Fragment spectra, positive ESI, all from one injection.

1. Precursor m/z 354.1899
(337.1641,6)[C18H25O6+] (321.0913,19) (320.0837,6) (319.1532,14)[C18H23O5+] (306.0680,3) (301.1803,4) (301.1427,5)[C18H21O4+] (291.1583,8)[C17H23O4+] (273.1843,4) (273.1479,7)[C17H21O3+] (185.0521,26) (170.0812,6)[C8H12NO3+] (170.0269,85) (156.0653,27)[C7H10NO3+] (139.0627,6) (138.0549,100) (126.0549,29) (110.0600,47)
Ion formula probably C18H28NO6+. This spectrum alone may not be enough to confirm it. Retention 14.7 min.

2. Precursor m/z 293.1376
(293.1367,100)[C16H21O5+ (precursor)] (275.1631,31) (275.1262,49) (261.1114,8)[C15H17O4+] (257.1532,15) (257.1169,18)[C16H17O3+] (251.1274,9)[C14H19O4+] (247.1687,15) (247.1328,48)[C15H19O3+] (247.0961,9)[C14H15O4+] (233.1533,14) (233.1168,32)[C14H17O3+] (231.1372,8)[C15H19O2+] (229.1585,11) (229.1221,25)[C15H17O2+] (219.1378,13)[C14H19O2+] (219.1014,9)[C13H15O3+] (215.1431,10)[C15H19O+] (215.1063,16)[C14H15O2+] (205.1216,19)[C13H17O2+] (201.1272,14)[C14H17O+] (191.1066,10)[C12H15O2+] (187.1115,22)[C13H15O+] (177.0907,12)[C11H13O2+] (173.1322,13)[C13H17+] (173.0960,12)[C12H13O+] (163.1118,11)[C11H15O+] (163.0753,9)[C10H11O2+] (159.1169,13)[C12H15+] (159.0804,9)[C11H11O+] (149.0962,10)[C10H13O+] (145.1013,9)[C11H13+] (137.0597,9)[C8H9O2+] (135.0805,9)[C9H11O+] (109.0649,9)[C7H9O+] (99.0440,8)[C5H7O2+]
The ion is C16H21O5+. Retention 14.8 min.

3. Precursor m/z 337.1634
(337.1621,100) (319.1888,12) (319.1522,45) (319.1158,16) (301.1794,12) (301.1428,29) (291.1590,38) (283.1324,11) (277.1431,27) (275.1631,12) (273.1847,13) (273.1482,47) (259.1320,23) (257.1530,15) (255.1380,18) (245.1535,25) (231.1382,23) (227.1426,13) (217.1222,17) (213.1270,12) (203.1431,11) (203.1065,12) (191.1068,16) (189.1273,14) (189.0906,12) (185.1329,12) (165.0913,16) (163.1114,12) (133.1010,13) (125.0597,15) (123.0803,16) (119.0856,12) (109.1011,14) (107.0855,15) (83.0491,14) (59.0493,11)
Mass differences fit H2O to 319.1522, 2 H2O to 301.1428, CH2O2 to 291.1590, CH2O2 + H2O to 273.1482. Low-mass fragments fit 165.0913 C10H13O2+, 163.1114 C11H15O+, 133.1010 C10H13+, 125.0597 C7H9O2+, 123.0803 C8H11O+, 119.0856 C9H11+, 109.1011 C8H13+, 107.0855 C8H11+, 83.0491 C5H7O+, 59.0493 C3H7O+. Retention 15.1 min.

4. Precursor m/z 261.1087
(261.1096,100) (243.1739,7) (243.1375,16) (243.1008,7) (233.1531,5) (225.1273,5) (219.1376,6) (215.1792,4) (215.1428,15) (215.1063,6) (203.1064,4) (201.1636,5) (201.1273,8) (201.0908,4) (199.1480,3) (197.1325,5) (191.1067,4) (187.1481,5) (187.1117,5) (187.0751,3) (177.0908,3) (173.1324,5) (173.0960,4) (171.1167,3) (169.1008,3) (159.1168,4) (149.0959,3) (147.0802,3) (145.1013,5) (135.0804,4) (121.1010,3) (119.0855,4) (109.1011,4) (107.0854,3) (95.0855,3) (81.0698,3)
Ion formula probably C13H18NaO4+. This ion alone may not settle the call. Retention 16.5 min.

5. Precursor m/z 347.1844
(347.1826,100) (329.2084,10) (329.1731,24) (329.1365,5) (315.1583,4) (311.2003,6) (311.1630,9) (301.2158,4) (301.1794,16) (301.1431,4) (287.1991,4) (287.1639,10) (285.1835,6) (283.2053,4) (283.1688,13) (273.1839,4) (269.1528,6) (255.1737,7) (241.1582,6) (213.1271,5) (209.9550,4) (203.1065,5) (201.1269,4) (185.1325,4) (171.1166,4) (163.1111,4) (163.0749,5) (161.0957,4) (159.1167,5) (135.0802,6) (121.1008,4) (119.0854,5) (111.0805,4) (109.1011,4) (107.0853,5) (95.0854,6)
Mass differences fit H2O to 329.1731, CH2O2 to 301.1794, C2H4O2 to 287.1639, CH2O2 + H2O to 283.1688. Low-mass fragments fit 171.1166 C13H15+, 159.1167 C12H15+, 135.0802 C9H11O+, 121.1008 C9H13+, 119.0854 C9H11+, 111.0805 C7H11O+, 109.1011 C8H13+, 107.0853 C8H11+, 95.0854 C7H11+. Retention 16.6 min.

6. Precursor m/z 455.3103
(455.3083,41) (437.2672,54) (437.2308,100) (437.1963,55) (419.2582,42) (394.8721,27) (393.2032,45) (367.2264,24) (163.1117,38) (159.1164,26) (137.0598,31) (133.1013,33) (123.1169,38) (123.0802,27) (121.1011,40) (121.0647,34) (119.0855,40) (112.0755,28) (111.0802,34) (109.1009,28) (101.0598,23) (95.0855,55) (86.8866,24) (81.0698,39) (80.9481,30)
Low-mass fragments fit 163.1117 C11H15O+, 159.1164 C12H15+, 137.0598 C8H9O2+, 133.1013 C10H13+, 123.1169 C9H15+, 123.0802 C8H11O+, 121.1011 C9H13+, 121.0647 C8H9O+, 119.0855 C9H11+, 112.0755 C6H10NO+, 111.0802 C7H11O+, 109.1009 C8H13+, 101.0598 C5H9O2+, 95.0855 C7H11+, 81.0698 C6H9+. Retention 17.1 min.

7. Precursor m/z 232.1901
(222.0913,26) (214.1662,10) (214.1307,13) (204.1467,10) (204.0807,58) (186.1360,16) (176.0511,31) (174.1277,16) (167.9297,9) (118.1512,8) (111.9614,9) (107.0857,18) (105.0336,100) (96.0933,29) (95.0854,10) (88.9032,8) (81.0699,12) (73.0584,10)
No annotation. Retention 17.9 min.

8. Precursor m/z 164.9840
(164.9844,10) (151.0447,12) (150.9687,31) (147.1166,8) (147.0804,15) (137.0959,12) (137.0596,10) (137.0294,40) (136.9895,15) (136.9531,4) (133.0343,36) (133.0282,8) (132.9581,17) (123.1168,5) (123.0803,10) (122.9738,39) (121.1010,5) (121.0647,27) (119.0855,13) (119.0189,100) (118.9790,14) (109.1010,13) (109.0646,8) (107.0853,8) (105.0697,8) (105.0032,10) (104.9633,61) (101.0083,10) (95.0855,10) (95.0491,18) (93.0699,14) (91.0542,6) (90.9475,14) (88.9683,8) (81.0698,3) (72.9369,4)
Mass differences fit CO to 136.9895, CH4O to 132.9581, C2H2O to 122.9738, C2H4O2 to 104.9633. Retention 18.3 min.

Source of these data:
Acquired on: Q Exactive HF
Preparation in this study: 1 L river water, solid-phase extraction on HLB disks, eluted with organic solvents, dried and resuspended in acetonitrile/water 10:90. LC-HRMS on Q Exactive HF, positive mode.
Setting: river, Luxembourg monitoring
Material: river surface water
Method: LC-HRMS Q Exactive HF, positive mode
Extract: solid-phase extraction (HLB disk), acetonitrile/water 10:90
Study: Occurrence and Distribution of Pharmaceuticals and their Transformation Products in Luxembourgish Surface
